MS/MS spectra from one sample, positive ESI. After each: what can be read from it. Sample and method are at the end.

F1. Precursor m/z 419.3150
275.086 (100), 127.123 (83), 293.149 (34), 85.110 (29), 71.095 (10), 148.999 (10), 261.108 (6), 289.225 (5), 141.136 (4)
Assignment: Tentative composition C26H43O4+. This scan alone may not settle the call. Much of the strong signal is not assigned to this ion. RT 13.2 min.

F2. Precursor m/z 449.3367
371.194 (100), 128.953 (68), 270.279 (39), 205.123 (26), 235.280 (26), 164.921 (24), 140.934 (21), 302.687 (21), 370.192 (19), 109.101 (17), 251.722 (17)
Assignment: The ion is C26H45N2O4+. This scan alone may not settle the call. RT 13.2 min.

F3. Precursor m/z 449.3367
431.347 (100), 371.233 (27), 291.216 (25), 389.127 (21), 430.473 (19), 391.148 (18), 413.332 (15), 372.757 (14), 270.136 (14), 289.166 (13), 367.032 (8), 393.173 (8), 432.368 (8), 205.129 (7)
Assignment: Tentative composition C26H45N2O4+. This scan alone may not settle the call. Much of the strong signal is not assigned to this ion. RT 13.2 min.

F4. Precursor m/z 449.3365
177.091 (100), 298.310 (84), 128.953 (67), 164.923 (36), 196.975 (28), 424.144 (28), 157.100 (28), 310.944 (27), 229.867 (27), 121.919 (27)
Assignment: Tentative composition C26H45N2O4+. This scan alone may not settle the call. RT 13.4 min.

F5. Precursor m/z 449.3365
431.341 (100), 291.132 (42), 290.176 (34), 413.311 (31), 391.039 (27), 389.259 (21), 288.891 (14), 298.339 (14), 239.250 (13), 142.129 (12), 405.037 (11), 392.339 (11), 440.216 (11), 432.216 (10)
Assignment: Tentative composition C26H45N2O4+. This scan alone may not settle the call. Much of the strong signal is not assigned to this ion. RT 13.4 min.

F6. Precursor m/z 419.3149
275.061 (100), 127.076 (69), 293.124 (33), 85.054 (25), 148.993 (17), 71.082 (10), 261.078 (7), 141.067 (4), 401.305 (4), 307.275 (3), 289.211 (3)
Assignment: Tentative composition C26H43O4+. This scan alone may not settle the call. Much of the strong signal is not assigned to this ion. RT 13.5 min.

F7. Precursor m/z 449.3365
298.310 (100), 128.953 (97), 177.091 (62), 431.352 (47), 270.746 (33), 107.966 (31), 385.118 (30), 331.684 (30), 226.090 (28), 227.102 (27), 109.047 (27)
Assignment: Tentative composition C26H45N2O4+. RT 13.5 min.

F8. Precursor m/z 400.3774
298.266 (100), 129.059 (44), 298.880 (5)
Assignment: The ion is C24H50NO3+. Much of the strong signal is not assigned to this ion. RT 13.8 min.

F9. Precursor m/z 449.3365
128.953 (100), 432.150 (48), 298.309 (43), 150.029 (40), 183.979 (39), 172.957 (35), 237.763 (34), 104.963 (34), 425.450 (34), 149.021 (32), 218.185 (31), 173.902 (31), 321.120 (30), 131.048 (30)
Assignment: Tentative composition C26H45N2O4+. This scan alone may not settle the call. RT 13.9 min.

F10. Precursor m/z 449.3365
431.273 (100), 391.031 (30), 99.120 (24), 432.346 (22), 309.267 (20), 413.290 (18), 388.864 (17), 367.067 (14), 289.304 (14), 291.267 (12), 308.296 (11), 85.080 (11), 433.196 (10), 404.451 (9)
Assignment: Tentative composition C26H45N2O4+. This scan alone may not settle the call. Much of the strong signal is not assigned to this ion. RT 13.9 min.

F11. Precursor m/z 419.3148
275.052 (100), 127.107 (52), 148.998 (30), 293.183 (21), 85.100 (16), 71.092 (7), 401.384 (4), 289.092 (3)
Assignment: The ion is C26H43O4+. This scan alone may not settle the call. Much of the strong signal is not assigned to this ion. RT 14.0 min.

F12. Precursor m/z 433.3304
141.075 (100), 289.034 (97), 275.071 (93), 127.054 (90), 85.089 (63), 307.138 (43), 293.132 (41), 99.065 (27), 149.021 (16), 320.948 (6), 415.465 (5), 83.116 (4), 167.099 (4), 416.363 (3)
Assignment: Tentative composition C27H45O4+. This scan alone may not settle the call. Much of the strong signal is not assigned to this ion. RT 14.1 min.

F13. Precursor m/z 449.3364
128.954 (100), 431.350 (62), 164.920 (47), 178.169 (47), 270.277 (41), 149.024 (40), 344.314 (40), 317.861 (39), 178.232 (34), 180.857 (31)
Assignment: Tentative composition C26H45N2O4+. This scan alone may not settle the call. RT 14.1 min.

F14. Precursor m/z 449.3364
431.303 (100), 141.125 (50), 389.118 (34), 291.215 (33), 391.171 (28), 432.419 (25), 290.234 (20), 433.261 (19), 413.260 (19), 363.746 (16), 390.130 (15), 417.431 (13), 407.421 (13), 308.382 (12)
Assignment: Tentative composition C26H45N2O4+. Much of the strong signal is not assigned to this ion. RT 14.1 min.

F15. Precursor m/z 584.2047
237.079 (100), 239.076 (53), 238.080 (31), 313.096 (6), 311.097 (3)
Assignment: Tentative formulas, best first: C29H34N3O8S+ (83% of fragment height). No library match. RT 14.2 min.

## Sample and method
Sample origin: Homo sapiens
Study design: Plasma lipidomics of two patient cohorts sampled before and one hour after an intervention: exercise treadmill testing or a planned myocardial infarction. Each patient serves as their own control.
Sample: extract: modified Folch chloroform/methanol; method: LC-MS positive mode, Orbitrap Velos, CSH column; material: plasma
Study: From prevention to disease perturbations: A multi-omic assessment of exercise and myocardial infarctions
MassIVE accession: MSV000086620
